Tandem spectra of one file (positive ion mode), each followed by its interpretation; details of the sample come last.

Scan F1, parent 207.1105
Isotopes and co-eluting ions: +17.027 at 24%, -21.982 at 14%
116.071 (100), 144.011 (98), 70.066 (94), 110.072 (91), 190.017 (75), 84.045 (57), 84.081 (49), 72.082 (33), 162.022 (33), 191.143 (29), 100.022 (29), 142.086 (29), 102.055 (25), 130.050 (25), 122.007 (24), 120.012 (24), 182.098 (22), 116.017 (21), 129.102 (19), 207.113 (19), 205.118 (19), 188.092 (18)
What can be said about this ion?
Fragments with one fitting formula: 142.086 C7H12NO2+, 130.050 C5H8NO3+, 129.102 C6H13N2O+, 116.071 C5H10NO2+, 102.055 C4H8NO2+, 84.081 C5H10N+, 84.045 C4H6NO+, 72.082 C4H10N+, 70.066 C4H8N+. RT 658 s. CE 30.

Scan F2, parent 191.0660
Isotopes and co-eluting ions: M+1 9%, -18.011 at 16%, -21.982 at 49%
146.027 (100), 130.050 (88, C5H8NO3+ loss of CH3NO2), 116.071 (51, C5H10NO2+ loss of CHNO3), 84.045 (46, C4H6NO+ loss of C2H5NO4), 102.055 (38, C4H8NO2+ loss of C2H3NO3), 148.060 (35, C5H10NO4+ loss of HNCO), 88.040 (19, C3H6NO2+ loss of C3H5NO3), 173.092 (14), 84.081 (13, C5H10N+ loss of CHNO5), 100.022 (10), 130.086 (10), 70.066 (9, C4H8N+ loss of C2H3NO5), 134.045 (9, C4H8NO4+ loss of C2H3NO), 105.001 (9), 147.112 (7), 72.081 (7, C4H10N+ loss of C2HNO5), 98.060 (7, C5H8NO+ loss of CH3NO4), 131.053 (6), 129.102 (6), 86.990 (4), 175.006 (4)
What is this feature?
The ion is C6H11N2O5+. Estimated probability 1.00. RT 660 s. CE 30.

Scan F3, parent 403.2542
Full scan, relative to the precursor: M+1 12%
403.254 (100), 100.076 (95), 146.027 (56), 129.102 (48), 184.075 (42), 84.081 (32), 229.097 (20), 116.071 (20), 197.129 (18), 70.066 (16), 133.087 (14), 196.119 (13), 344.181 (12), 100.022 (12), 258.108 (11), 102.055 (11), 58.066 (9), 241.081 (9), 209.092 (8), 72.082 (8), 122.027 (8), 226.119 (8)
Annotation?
Precursor loses C3H9N to 344.181. Fragments with one fitting formula: 129.102 C6H13N2O+, 116.071 C5H10NO2+, 102.055 C4H8NO2+, 100.076 C5H10NO+, 84.081 C5H10N+, 72.082 C4H10N+, 70.066 C4H8N+. RT 659 s. CE 30.

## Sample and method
Organism or sample type: Mus musculus gut microbiota
Acquired on: Thermo Q Exactive Orbitrap
Sample: material: culture medium of fecal microbiota; time: 24 h; method: HILIC positive mode; dose: 4 g/L; treatment: 13C-inulin; matrix: Media
Title: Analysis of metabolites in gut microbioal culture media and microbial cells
